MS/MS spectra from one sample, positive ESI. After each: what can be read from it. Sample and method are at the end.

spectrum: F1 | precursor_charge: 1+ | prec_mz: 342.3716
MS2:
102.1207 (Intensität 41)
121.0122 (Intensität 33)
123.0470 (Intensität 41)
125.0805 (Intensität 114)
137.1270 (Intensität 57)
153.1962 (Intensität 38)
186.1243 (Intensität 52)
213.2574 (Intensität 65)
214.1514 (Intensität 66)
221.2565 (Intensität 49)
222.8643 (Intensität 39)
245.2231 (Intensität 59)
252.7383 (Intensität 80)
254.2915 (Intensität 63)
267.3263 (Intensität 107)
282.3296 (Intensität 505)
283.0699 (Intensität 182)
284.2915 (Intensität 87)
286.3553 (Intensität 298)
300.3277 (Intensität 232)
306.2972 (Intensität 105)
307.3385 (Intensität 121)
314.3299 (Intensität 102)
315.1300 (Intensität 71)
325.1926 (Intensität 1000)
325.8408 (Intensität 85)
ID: Ion formula probably C22H48NO+. Some main peaks are unassigned, so the spectrum may be mixed. Eluted at 52.5 min.

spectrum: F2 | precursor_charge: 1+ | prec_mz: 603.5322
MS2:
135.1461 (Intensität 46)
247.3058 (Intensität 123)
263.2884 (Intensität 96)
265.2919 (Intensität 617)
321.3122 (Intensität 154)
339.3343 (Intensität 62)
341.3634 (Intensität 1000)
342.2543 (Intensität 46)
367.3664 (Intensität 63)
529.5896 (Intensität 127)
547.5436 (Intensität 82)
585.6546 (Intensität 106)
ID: Composition C39H71O4+; not identified further. A better scan would help confirm this. Eluted at 52.7 min.

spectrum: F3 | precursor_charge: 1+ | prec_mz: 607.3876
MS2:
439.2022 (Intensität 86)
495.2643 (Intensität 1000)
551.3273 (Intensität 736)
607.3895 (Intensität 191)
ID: Ion formula probably C38H56O4P+. Estimated probability 0.70. Eluted at 52.8 min.
Structure candidates for C38H55O4P [M+H]+, most likely first: CC(C)(C)c1ccc(OP(=O)(Oc2ccc(C(C)(C)C)cc2C(C)(C)C)Oc2ccc(C(C)(C)C)cc2C(C)(C)C)cc1 (in silico) (14%); not listed (86%)
Fragment ions: m/z 607.3895 C38H56O4P+ (precursor); m/z 551.3273 C34H48O4P+; m/z 495.2643 C30H40O4P+; m/z 439.2022 C26H32O4P+

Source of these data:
Organism or sample type: Homo sapiens
Instrument: LTQ Orbitrap Velos
Run details: treatment: mock infection; method: lipidomics LC-MS/MS positive mode, HSS T3 column, LTQ Orbitrap Velos; time: 48 h; material: primary human airway epithelial cells
Project: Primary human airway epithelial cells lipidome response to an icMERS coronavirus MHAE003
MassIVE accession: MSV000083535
